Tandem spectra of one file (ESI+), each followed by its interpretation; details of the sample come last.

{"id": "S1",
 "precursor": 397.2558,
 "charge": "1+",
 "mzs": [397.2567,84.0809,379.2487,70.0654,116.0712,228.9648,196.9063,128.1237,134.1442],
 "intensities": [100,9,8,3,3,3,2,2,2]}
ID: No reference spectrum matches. No confident formula. Small ions: 116.0712 C5H10NO2+, 84.0809 C5H10N+, 70.0654 C4H8N+. Eluted at 3.4 min.

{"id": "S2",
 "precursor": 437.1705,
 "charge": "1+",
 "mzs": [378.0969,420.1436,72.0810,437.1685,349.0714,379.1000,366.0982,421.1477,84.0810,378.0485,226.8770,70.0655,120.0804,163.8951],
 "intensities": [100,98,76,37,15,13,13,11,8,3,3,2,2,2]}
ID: Tentative composition C24H25N2O6+. Estimated probability 0.82. Eluted at 3.5 min.
Annotated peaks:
- 72.0810 C4H10N+
- 84.0810 C5H10N+
- 349.0714 C20H13O6+ (C4H12N2 lost)
- 366.0982 C20H16NO6+ (C4H9N lost)
- 378.0969 C21H16NO6+ (C3H9N lost)
- 420.1436 C24H22NO6+ (NH3 lost)
- 437.1685 C24H25N2O6+ (precursor)

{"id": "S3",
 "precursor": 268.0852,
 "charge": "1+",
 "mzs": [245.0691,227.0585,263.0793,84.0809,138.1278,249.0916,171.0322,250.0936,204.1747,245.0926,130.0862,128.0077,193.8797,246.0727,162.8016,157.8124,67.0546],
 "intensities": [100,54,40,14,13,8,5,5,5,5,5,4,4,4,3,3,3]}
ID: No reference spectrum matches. No confident formula. Small ions: 84.0809 C5H10N+. Eluted at 3.3 min.

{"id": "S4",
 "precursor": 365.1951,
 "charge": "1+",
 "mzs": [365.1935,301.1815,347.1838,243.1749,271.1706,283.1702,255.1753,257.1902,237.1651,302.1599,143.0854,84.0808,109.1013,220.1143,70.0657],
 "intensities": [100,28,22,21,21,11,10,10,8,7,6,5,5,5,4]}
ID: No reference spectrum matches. No confident formula. Mass differences fit H2O to 347.1838. Small ions: 143.0854 C11H11+, 109.1013 C8H13+, 84.0808 C5H10N+, 70.0657 C4H8N+. Eluted at 3.2 min.

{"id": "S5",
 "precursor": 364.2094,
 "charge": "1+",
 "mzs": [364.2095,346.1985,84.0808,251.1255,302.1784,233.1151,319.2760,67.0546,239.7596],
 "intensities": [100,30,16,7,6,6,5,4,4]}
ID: Ion C18H31NNaO5+, likely [M+Na]+ of C18H31NO5; structure open. Estimated probability 0.76. Eluted at 3.3 min.
Annotated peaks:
- 67.0546 C5H7+
- 84.0808 C5H10N+
- 233.1151 C12H18NaO3+
- 251.1255 C12H20NaO4+
- 346.1985 C18H29NNaO4+ (H2O lost)
- 364.2095 C18H31NNaO5+ (precursor)

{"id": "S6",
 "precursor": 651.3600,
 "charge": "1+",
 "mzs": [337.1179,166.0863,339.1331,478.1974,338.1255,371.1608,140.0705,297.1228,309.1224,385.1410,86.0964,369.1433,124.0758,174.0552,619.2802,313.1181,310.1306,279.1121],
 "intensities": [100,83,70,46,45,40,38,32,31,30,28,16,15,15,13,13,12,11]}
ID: Ion C32H51N4O10+, likely [M+H]+ of C32H50N4O10; structure open. A better scan would help confirm this. Estimated probability 0.74. Eluted at 3.5 min.
Annotated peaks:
- 86.0964 C5H12N+
- 124.0758 C7H10NO+
- 140.0705 C7H10NO2+
- 166.0863 C9H12NO2+
- 174.0552 C10H8NO2+
- 279.1121 C17H15N2O2+
- 297.1228 C17H17N2O3+
- 309.1224 C18H17N2O3+
- 310.1306 C18H18N2O3+•
- 313.1181 C17H17N2O4+
- 337.1179 C19H17N2O4+
- 338.1255 C19H18N2O4+•
- 339.1331 C19H19N2O4+
- 371.1608 C20H23N2O5+

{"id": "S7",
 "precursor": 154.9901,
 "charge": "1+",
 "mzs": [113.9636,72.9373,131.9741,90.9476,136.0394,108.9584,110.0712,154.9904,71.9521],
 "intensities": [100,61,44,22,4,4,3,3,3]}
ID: Likely inorganic or metal-containing ion. Estimated probability 0.80. Eluted at 3.3 min.

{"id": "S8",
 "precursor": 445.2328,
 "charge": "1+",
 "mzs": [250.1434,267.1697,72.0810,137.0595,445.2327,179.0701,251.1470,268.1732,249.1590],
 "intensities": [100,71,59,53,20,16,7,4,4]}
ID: [M+H]+ of C24H32N2O6; best candidate, uncertain: JBIR-94, COc1cc(CCC(=O)NCCCCNC(=O)CCc2ccc(O)c(OC)c2)ccc1O. Class: Phenols. Estimated probability 0.70. Eluted at 3.4 min.
Chance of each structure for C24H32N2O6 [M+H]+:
- JBIR-94, COc1cc(CCC(=O)NCCCCNC(=O)CCc2ccc(O)c(OC)c2)ccc1O (0.70)
- other (0.30)
Annotated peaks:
- 72.0810 C4H10N+
- 137.0595 C8H9O2+
- 179.0701 C10H11O3+
- 249.1590 C14H21N2O2+
- 250.1434 C14H20NO3+
- 267.1697 C14H23N2O3+
- 445.2327 C24H33N2O6+ (precursor)

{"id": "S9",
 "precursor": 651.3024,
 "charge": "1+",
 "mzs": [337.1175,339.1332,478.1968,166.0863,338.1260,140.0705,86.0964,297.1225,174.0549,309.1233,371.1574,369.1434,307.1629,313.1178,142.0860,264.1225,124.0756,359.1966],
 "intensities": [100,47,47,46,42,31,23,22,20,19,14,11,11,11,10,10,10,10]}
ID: Ion C34H43N4O9+, likely [M+H]+ of C34H42N4O9; structure open. Estimated probability 0.87. Eluted at 3.4 min.
Annotated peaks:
- 86.0964 C5H12N+
- 124.0756 C7H10NO+
- 140.0705 C7H10NO2+
- 142.0860 C7H12NO2+
- 166.0863 C9H12NO2+
- 174.0549 C10H8NO2+
- 264.1225 C14H18NO4+
- 297.1225 C17H17N2O3+
- 309.1233 C18H17N2O3+
- 313.1178 C17H17N2O4+
- 337.1175 C19H17N2O4+
- 338.1260 C19H18N2O4+•
- 339.1332 C19H19N2O4+
- 359.1966 C20H27N2O4+
- 369.1434 C20H21N2O5+
- 478.1968 C26H28N3O6+

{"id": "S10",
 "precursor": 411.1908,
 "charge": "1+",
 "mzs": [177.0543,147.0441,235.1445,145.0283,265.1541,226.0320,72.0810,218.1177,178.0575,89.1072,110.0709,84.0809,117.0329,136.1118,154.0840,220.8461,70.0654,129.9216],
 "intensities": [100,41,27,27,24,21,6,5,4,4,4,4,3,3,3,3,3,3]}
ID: Likely COc1cc(C=CC(=O)NCCCCNC(=O)C=Cc2ccc(O)cc2)ccc1O (C23H26N2O5, [M+H]+). Class: Cinnamic acids and derivatives. Estimated probability 0.71. Eluted at 3.5 min.
Chance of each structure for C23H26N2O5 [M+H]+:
- COc1cc(C=CC(=O)NCCCCNC(=O)C=Cc2ccc(O)cc2)ccc1O (0.71)
- Coumaroyl feruloylputrescine, COc1cc(C=CC(=O)N(CCCCN)C(=O)C=Cc2ccc(O)cc2)ccc1O (0.04)
- other (0.25)
Annotated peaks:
- 72.0810 C4H10N+
- 84.0809 C5H10N+
- 89.1072 C4H13N2+
- 145.0283 C9H5O2+
- 147.0441 C9H7O2+ coumaroyl acylium
- 177.0543 C10H9O3+ feruloyl acylium
- 218.1177 C13H16NO2+ from *CCCCNC(=O)C=Cc1ccc(O)cc1
- 235.1445 C13H19N2O2+ from *NCCCCNC(=O)C=Cc1ccc(O)cc1
- 265.1541 C14H21N2O3+

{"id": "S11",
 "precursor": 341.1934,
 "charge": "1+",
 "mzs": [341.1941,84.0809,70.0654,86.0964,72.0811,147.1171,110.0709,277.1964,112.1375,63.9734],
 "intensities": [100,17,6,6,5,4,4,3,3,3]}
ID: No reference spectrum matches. Ranked ion formulas (unconfirmed): C14H25N6O4+ (75% of fragment height). Small ions: 147.1171 C11H15+, 110.0709 C5H8N3+, 86.0964 C5H12N+, 84.0809 C5H10N+, 72.0811 C4H10N+, 70.0654 C4H8N+. Eluted at 3.3 min.

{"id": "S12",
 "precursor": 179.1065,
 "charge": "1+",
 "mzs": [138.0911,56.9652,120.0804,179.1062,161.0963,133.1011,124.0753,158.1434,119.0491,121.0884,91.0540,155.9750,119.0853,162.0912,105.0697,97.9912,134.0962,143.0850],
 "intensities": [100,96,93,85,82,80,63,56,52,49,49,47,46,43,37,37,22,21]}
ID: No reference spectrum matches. No confident formula. Mass differences fit H2O to 161.0963, 2 H2O to 143.0850, CH2O2 to 133.1011, C2H4O2 to 119.0853. Small ions: 138.0911 C8H12NO+, 134.0962 C9H12N+, 133.1011 C10H13+, 120.0804 C8H10N+, 119.0853 C9H11+, 105.0697 C8H9+, 91.0540 C7H7+. Eluted at 3.2 min.

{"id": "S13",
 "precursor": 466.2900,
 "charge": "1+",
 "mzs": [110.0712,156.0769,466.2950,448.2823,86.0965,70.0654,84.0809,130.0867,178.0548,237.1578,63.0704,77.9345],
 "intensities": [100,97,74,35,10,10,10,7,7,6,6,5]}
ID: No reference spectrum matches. Ranked ion formulas (unconfirmed): C24H40N3O6+ (85% of fragment height). The first would be C24H39N3O6 as [M+H]+. If C24H40N3O6+: fragments: 448.2823 C24H38N3O5+, 156.0769 C6H10N3O2+, 130.0867 C6H12NO2+, 110.0712 C5H8N3+, 86.0965 C5H12N+, 84.0809 C5H10N+, 70.0654 C4H8N+. Eluted at 3.3 min.

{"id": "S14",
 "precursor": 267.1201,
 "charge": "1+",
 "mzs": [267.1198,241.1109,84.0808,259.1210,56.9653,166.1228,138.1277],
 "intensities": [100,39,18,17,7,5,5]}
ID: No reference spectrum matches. No confident formula. Small ions: 84.0808 C5H10N+. Eluted at 3.4 min.

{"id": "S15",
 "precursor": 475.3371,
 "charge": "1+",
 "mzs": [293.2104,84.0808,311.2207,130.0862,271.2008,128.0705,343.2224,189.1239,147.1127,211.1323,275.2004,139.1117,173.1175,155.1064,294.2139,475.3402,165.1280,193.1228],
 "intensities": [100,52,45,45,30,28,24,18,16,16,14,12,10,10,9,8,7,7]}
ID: Tentative composition C24H47N2O7+. Estimated probability 0.59. Eluted at 3.4 min.
Annotated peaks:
- 84.0808 C5H10N+
- 128.0705 C6H10NO2+
- 130.0862 C6H12NO2+
- 139.1117 C9H15O+
- 147.1127 C6H15N2O2+
- 155.1064 C9H15O2+
- 165.1280 C11H17O+
- 173.1175 C9H17O3+
- 189.1239 C8H17N2O3+
- 193.1228 C12H17O2+
- 211.1323 C12H19O3+
- 271.2008 C14H27N2O3+
- 311.2207 C18H31O4+
- 343.2224 C17H31N2O5+
- 475.3402 C24H47N2O7+ (precursor)

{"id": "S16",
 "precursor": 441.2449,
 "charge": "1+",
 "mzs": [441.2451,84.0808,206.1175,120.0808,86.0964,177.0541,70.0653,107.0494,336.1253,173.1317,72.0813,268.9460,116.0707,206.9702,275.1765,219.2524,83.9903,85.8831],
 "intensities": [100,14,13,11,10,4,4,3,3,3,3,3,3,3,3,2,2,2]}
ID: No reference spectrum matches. No confident formula. Small ions: 173.1317 C13H17+, 120.0808 C8H10N+, 116.0707 C5H10NO2+, 107.0494 C7H7O+, 86.0964 C5H12N+, 84.0808 C5H10N+, 72.0813 C4H10N+, 70.0653 C4H8N+. Eluted at 3.4 min.

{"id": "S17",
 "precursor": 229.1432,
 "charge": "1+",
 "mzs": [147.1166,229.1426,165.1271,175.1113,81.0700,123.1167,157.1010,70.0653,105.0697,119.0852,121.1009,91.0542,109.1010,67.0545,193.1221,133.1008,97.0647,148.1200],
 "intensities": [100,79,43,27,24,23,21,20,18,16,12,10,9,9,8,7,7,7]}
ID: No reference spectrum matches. No confident formula. Mass differences fit 3 H2O to 175.1113, CH2O2 + H2O to 165.1271. Small ions: 165.1271 C11H17O+, 123.1167 C9H15+, 121.1009 C9H13+, 109.1010 C8H13+, 97.0647 C6H9O+, 81.0700 C6H9+, 70.0653 C4H8N+, 67.0545 C5H7+. Eluted at 3.4 min.

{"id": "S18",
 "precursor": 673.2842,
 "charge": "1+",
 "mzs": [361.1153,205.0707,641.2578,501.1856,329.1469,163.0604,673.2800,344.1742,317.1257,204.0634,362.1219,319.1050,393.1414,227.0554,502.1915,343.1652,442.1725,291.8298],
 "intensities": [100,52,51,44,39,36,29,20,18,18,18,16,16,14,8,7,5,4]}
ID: Ion C34H42N4NaO9+, likely [M+Na]+ of C34H42N4O9; structure open. A better scan would help confirm this. Estimated probability 0.72. Eluted at 3.4 min.
Annotated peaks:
- 204.0634 C9H11NNaO3+
- 205.0707 C8H13O6+
- 317.1257 C18H18N2NaO2+
- 319.1050 C17H16N2NaO3+
- 329.1469 C16H22N2NaO4+
- 442.1725 C24H25N3NaO4+
- 641.2578 C33H38N4NaO8+ (CH4O lost)
- 673.2800 C34H42N4NaO9+ (precursor)

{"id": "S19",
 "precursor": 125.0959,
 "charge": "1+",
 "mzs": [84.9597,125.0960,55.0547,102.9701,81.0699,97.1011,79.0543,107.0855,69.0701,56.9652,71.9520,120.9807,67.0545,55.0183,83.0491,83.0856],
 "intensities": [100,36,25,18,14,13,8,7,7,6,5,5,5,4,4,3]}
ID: Ion C8H13O+, likely [M+H]+ of C8H12O; structure open. Much of the strong signal is not assigned to this ion. Eluted at 3.3 min.

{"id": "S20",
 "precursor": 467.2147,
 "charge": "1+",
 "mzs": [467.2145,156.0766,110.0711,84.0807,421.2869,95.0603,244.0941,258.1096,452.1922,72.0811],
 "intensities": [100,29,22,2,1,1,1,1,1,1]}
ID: The ion is C24H32N2NaO6+. This ion alone may not settle the call. Eluted at 3.4 min.

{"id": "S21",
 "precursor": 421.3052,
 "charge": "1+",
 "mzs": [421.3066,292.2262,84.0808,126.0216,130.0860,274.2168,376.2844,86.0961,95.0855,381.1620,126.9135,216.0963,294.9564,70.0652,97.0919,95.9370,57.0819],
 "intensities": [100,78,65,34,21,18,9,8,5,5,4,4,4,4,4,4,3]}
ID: Tentative composition C24H41N2O4+. Estimated probability 0.73. Eluted at 3.5 min.
Annotated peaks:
- 70.0652 C4H8N+
- 84.0808 C5H10N+
- 86.0961 C5H12N+
- 95.0855 C7H11+
- 130.0860 C6H12NO2+
- 274.2168 C18H28NO+
- 292.2262 C18H30NO2+
- 376.2844 C23H38NO3+ (CH3NO lost)
- 421.3066 C24H41N2O4+ (precursor)

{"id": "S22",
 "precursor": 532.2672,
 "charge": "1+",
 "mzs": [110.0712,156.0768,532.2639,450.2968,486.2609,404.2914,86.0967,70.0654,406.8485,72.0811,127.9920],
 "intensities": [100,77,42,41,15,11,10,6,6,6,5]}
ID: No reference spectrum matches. Ranked ion formulas (unconfirmed): C24H42N3O8S+ (95% of fragment height). Mass differences fit CH2O2 to 486.2609. Small ions: 110.0712 C5H8N3+, 86.0967 C5H12N+, 72.0811 C4H10N+, 70.0654 C4H8N+. Eluted at 3.4 min.

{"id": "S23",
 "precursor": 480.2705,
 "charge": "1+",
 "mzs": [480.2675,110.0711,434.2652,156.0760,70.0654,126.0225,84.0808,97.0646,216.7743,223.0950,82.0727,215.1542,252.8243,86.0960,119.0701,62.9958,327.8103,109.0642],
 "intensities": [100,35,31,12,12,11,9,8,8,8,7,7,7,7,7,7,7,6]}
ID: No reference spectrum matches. No confident formula. Mass differences fit CH2O2 to 434.2652. Small ions: 156.0760 C6H10N3O2+, 119.0701 C5H11O3+, 110.0711 C5H8N3+, 97.0646 C6H9O+, 86.0960 C5H12N+, 84.0808 C5H10N+, 70.0654 C4H8N+. Eluted at 3.3 min.

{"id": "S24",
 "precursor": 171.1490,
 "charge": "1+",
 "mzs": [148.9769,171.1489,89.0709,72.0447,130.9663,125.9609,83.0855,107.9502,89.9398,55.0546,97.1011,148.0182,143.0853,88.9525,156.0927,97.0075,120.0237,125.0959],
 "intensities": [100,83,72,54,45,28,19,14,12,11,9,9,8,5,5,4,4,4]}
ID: Tentative composition C9H19N2O+. Eluted at 3.5 min.

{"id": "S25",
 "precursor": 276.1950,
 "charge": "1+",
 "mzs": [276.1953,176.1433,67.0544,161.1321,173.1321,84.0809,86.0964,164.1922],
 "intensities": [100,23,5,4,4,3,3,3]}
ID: Ion C17H26NO2+, likely [M+H]+ of C17H25NO2; structure open. Estimated probability 0.75. Eluted at 3.2 min.
Annotated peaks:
- 67.0544 C5H7+
- 84.0809 C5H10N+
- 86.0964 C5H12N+
- 161.1321 C12H17+
- 173.1321 C13H17+
- 176.1433 C12H18N+
- 276.1953 C17H26NO2+ (precursor)

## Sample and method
Organism: Mus musculus
Mass spectrometer: Q Exactive
Preparation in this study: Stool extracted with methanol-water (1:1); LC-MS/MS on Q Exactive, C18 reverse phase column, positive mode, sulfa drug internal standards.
Sample metadata: time: post stress; extract: methanol-water (1:1); method: C18 reverse phase, positive mode, Q Exactive; material: stool; latitude and longitude as deposited: 42.06 N, 87.67 W; strain: C57BL/6N; treatment: BBS (control); sleep: sleep deprivation
Project: ONR Primary - Stool
Accession: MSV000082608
